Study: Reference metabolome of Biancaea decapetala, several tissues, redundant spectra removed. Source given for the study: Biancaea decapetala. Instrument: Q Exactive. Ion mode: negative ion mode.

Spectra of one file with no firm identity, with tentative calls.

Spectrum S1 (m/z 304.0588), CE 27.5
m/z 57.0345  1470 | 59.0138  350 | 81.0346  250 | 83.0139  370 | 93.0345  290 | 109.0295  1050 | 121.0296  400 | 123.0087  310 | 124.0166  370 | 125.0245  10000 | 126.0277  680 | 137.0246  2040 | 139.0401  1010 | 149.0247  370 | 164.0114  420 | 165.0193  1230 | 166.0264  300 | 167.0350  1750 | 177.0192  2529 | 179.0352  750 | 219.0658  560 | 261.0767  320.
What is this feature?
Formula candidates: C11H15NO7P- (score 0.54, explains 86%). The first would be C11H16NO7P as [M-H]-. Assuming C11H15NO7P-: fragments: 179.0352 C9H7O4-, 177.0192 C9H5O4-, 167.0350 C8H7O4-, 165.0193 C8H5O4-, 164.0114 C4H7NO4P-, 139.0401 C7H7O3-, 137.0246 C7H5O3-, 125.0245 C6H5O3-, 121.0296 C7H5O2-, 109.0295 C6H5O2-, 57.0345 C3H5O-.

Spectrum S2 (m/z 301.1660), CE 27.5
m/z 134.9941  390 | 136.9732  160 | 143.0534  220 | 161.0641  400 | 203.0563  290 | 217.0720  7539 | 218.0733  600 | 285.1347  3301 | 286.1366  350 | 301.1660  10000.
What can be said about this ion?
Formula candidates: C15H25O6- (score 0.85, explains 60%). The first would be C15H26O6 as [M-H]-. Assuming C15H25O6-: fragments: 285.1347 C14H21O6-, 217.0720 C9H13O6-, 134.9941 C3H3O6-.

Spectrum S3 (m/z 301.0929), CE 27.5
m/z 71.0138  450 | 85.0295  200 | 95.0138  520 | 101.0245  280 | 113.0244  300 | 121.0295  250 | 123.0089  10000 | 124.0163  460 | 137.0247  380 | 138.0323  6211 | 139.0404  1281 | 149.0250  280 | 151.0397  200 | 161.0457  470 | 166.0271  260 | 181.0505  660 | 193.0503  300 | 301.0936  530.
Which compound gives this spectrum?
[M-H]- of C13H18O8; a weak lead is Tachioside, COc1cc(OC2OC(CO)C(O)C(O)C2O)ccc1O or something close to it. Likely class: Organooxygen compounds. Estimated probability 0.51.
Chance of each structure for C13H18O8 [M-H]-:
0.18 Tachioside, COc1cc(OC2OC(CO)C(O)C(O)C2O)ccc1O
0.05 Methoxybenzenediol + O-Hex, COc1cc(O)ccc1OC1OC(CO)C(O)C(O)C1O
0.77 something else
Assigned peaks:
71.0138 C3H3O2-
95.0138 C5H3O2-
138.0323 C7H6O3-•
139.0404 C7H7O3-
161.0457 C6H9O5-
181.0505 C9H9O4-
301.0936 C13H17O8- (precursor)

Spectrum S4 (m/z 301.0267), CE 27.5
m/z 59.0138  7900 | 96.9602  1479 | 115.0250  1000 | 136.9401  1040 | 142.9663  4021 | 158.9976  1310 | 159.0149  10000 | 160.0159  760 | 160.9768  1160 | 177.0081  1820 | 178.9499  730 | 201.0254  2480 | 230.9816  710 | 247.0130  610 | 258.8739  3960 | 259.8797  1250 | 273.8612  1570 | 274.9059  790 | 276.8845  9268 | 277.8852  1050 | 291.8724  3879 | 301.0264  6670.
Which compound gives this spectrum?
Likely inorganic or metal-containing ion. Estimated probability 0.80.

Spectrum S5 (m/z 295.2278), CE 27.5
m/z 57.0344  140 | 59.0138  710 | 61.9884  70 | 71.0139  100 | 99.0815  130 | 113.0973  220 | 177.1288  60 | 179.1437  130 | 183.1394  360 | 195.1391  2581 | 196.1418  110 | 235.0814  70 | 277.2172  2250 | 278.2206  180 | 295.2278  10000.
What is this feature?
A weak lead: FA 18:2;O, C18H32O3, [M-H]-. Estimated probability 0.54.
Assigned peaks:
57.0344 C3H5O-
59.0138 C2H3O2-
99.0815 C6H11O-
113.0973 C7H13O-
179.1437 C12H19O-
183.1394 C11H19O2-
195.1391 C12H19O2-
277.2172 C18H29O2-
295.2278 C18H31O3- (precursor)

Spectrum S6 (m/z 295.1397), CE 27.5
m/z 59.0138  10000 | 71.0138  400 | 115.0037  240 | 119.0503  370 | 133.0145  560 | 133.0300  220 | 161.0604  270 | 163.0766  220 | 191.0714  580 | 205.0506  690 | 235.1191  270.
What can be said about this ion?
Likely formula C10H20O6 ([M+CH3COO]-, ion C12H23O8-). Estimated probability 0.83.
Assigned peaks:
59.0138 C2H3O2-
71.0138 C3H3O2-
133.0145 C4H5O5-
191.0714 C11H11O3-

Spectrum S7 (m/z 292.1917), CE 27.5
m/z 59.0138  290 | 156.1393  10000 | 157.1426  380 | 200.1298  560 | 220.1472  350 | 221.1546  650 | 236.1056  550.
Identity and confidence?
[M-H]- of C17H27NO3, probably Nonivamide, CCCCCCCCC(=O)NCc1ccc(O)c(OC)c1. Estimated probability 0.74.
Chance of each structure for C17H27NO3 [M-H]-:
0.74 Nonivamide, CCCCCCCCC(=O)NCc1ccc(O)c(OC)c1
0.16 Nordihydrocapsaicin, COc1cc(CNC(=O)CCCCCC(C)C)ccc1O
0.10 something else
Assigned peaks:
156.1393 C9H18NO- (piece *NC(=O)CCCCCCCC)
200.1298 C10H18NO3-
221.1546 C14H21O2-

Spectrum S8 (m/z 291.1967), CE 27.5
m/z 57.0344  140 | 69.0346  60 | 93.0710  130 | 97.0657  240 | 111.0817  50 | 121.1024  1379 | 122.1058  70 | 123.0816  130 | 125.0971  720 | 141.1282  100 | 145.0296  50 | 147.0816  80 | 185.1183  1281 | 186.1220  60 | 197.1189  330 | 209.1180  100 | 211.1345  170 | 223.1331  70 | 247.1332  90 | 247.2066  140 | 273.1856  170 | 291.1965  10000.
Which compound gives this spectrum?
Likely the lipid FA 18:4;O (C18H28O3, [M-H]-). Estimated probability 0.82.
Assigned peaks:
57.0344 C3H5O-
69.0346 C4H5O-
93.0710 C7H9-
97.0657 C6H9O-
121.1024 C9H13-
123.0816 C8H11O-
125.0971 C8H13O-
141.1282 C9H17O-
147.0816 C10H11O-
185.1183 C10H17O3-
197.1189 C11H17O3-
209.1180 C12H17O3-
211.1345 C12H19O3-
247.2066 C17H27O-
273.1856 C18H25O2-
291.1965 C18H27O3- (precursor)

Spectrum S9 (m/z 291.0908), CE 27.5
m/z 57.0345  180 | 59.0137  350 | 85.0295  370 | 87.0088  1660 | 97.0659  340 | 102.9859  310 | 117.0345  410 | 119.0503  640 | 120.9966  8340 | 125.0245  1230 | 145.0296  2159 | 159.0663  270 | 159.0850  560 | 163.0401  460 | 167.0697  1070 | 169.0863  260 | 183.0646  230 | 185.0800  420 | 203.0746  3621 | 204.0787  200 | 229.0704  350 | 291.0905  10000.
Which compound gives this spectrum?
Formula candidates: C12H19O6S- (score 0.75, explains 79%); C14H16N2O3P- (score 0.25, explains 69%). The first would be C12H20O6S as [M-H]-. Assuming C12H19O6S-: fragment formulas: 203.0746 C9H15O3S-, 163.0401 C9H7O3-, 159.0850 C8H15OS-, 145.0296 C9H5O2-, 125.0245 C6H5O3-, 120.9966 C3H5O3S-, 119.0503 C8H7O-, 117.0345 C8H5O-, 97.0659 C6H9O-, 87.0088 C3H3O3-, 85.0295 C4H5O2-, 59.0137 C2H3O2-.

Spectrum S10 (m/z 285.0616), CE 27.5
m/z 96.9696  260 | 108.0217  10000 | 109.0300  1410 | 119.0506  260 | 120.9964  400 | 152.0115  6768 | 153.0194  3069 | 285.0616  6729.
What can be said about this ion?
[M-H]- of C12H14O8; a weak lead is O=C(O)c1cc(OC2OCC(O)C(O)C2O)ccc1O or something close to it. Likely class: Organooxygen compounds. Estimated probability 0.53.
Chance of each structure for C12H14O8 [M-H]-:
0.41 O=C(O)c1cc(OC2OCC(O)C(O)C2O)ccc1O
0.04 2,3-dihydroxybenzoic acid, O=C(O)c1cccc(OC2OCC(O)C(O)C2O)c1O
0.55 something else
Assigned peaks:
108.0217 C6H4O2-•
109.0300 C6H5O2-
152.0115 C7H4O4-•
153.0194 C7H5O4-
285.0616 C12H13O8- (precursor)

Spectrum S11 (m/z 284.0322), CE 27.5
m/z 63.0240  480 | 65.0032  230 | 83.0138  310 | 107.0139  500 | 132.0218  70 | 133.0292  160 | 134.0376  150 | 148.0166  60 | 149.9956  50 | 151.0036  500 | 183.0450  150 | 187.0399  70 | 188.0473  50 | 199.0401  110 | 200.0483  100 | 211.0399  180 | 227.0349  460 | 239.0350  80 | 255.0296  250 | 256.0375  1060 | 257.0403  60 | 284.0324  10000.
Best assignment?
Precursor loses CO to 256.0375. Fragments with one fitting formula: 83.0138 C4H3O2-, 63.0240 C5H3-.

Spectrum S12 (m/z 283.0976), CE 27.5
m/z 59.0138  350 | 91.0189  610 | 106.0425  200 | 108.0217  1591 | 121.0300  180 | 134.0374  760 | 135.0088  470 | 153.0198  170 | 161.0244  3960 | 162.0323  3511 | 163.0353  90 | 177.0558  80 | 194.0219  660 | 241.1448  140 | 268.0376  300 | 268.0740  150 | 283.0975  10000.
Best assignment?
[M-H]- of C17H16O4, probably COc1ccc(CC2COc3cc(O)ccc3C2=O)cc1. Estimated probability 0.82.
Chance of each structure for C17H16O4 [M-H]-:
0.82 COc1ccc(CC2COc3cc(O)ccc3C2=O)cc1
0.03 7-[(4-methoxyphenyl)methoxy]-2H-chromen-4-ol, COc1ccc(COc2ccc3c(c2)OCC=C3O)cc1
0.15 something else
Assigned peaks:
59.0138 C2H3O2-
108.0217 C6H4O2-•
121.0300 C7H5O2-
134.0374 C8H6O2-•
153.0198 C7H5O4-
161.0244 C9H5O3- (piece *C1COc2cc(O)ccc2C1=O)
162.0323 C9H6O3-•
283.0975 C17H15O4- (precursor)

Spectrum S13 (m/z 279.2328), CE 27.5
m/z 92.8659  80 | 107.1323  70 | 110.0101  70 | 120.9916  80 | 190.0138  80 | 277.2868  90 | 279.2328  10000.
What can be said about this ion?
Tentative composition C18H31O2-.

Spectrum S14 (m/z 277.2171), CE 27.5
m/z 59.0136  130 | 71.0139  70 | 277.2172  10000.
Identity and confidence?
Likely formula C18H30O2 ([M-H]-, ion C18H29O2-). Estimated probability 0.99.
Assigned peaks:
59.0136 C2H3O2-
71.0139 C3H3O2-
277.2172 C18H29O2- (precursor)

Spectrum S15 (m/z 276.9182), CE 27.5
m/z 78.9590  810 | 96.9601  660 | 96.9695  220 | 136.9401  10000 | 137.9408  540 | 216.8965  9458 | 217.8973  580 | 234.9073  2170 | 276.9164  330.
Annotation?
Likely inorganic or metal-containing ion. Estimated probability 0.80.

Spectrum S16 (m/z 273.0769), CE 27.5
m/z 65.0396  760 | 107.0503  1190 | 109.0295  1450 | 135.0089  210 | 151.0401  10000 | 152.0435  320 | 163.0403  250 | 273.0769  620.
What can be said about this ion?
[M-H]- of C15H14O5; a weak lead is O=C(CCc1ccc(O)c(O)c1)c1ccc(O)cc1O or something close to it. Estimated probability 0.51.
Chance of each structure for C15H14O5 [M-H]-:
0.24 O=C(CCc1ccc(O)c(O)c1)c1ccc(O)cc1O
0.76 something else
Assigned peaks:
65.0396 C5H5-
107.0503 C7H7O-
109.0295 C6H5O2-
151.0401 C8H7O3-
273.0769 C15H13O5- (precursor)

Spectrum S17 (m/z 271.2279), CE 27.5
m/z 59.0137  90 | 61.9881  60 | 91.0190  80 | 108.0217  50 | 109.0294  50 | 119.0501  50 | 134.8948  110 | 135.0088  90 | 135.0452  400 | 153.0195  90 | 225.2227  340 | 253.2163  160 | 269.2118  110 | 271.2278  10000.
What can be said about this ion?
The ion is C16H31O3-.

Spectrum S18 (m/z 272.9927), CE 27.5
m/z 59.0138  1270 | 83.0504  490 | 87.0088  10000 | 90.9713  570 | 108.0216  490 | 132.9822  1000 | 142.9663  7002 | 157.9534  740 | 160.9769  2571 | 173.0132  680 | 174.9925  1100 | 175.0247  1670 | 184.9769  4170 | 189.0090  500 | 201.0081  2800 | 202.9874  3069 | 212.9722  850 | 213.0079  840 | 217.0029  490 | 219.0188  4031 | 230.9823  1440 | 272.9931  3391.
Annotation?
Precursor loses C2H2O to 230.9823. Formula candidates: C6H9O10S- (score 0.57, explains 80%). The first would be C6H10O10S as [M-H]-. Assuming C6H9O10S-: main product ions: 230.9823 C4H7O9S-, 217.0029 C4H9O8S-, 212.9722 C4H5O8S-, 202.9874 C3H7O8S-, 201.0081 C4H9O7S-, 184.9769 C3H5O7S-, 175.0247 C6H7O6-, 174.9925 C2H7O7S-, 173.0132 C3H9O6S-, 160.9769 CH5O7S-, 142.9663 CH3O6S-, 87.0088 C3H3O3-, 59.0138 C2H3O2-.

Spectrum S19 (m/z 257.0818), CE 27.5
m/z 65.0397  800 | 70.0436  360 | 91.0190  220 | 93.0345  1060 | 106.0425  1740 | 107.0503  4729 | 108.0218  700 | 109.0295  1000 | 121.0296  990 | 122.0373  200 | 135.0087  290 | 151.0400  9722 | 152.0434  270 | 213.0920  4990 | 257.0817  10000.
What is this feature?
Tentatively Davidigenin, O=C(CCc1ccc(O)cc1)c1ccc(O)cc1O (C15H14O4, [M-H]-). Likely class: Linear 1,3-diarylpropanoids. Estimated probability 0.68.
Chance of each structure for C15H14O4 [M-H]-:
0.68 Davidigenin, O=C(CCc1ccc(O)cc1)c1ccc(O)cc1O
0.32 something else
Assigned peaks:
65.0397 C5H5-
93.0345 C6H5O-
106.0425 C7H6O-•
107.0503 C7H7O-
109.0295 C6H5O2-
121.0296 C7H5O2-
151.0400 C8H7O3-
213.0920 C14H13O2-
257.0817 C15H13O4- (precursor)

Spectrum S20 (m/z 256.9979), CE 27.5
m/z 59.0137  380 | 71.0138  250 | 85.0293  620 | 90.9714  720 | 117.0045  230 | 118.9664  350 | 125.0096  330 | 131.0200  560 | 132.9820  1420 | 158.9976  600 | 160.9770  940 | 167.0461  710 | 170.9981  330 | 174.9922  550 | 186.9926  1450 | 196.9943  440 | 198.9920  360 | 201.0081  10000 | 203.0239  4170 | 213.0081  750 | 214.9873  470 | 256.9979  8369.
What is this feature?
Fragments with one fitting formula: 85.0293 C4H5O2-.

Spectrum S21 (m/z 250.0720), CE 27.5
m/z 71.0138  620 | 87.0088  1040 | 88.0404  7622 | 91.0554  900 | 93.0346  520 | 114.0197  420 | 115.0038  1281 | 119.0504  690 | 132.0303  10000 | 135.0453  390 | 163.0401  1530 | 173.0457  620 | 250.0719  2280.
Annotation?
[M-H]- of C12H13NO5, probably Phenylacetylaspartic acid, O=C(O)CC(NC(=O)Cc1ccccc1)C(=O)O. Estimated probability 0.84.
Chance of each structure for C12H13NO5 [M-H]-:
0.84 Phenylacetylaspartic acid, O=C(O)CC(NC(=O)Cc1ccccc1)C(=O)O
0.16 something else
Assigned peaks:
71.0138 C3H3O2-
87.0088 C3H3O3-
88.0404 C3H6NO2-
91.0554 C7H7- (piece *Cc1ccccc1)
93.0346 C6H5O-
114.0197 C4H4NO3-
115.0038 C4H3O4- (piece *C(CC(=O)O)C(=O)O)
119.0504 C8H7O- (piece *C(=O)Cc1ccccc1)
132.0303 C4H6NO4- (piece *NC(CC(=O)O)C(=O)O)
163.0401 C9H7O3-
173.0457 C7H9O5-
250.0719 C12H12NO5- (precursor)

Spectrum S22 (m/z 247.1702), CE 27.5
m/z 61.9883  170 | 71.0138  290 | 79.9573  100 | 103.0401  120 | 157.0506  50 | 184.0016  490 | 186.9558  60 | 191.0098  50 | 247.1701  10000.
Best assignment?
Fragments with one fitting formula: 71.0138 C3H3O2-.
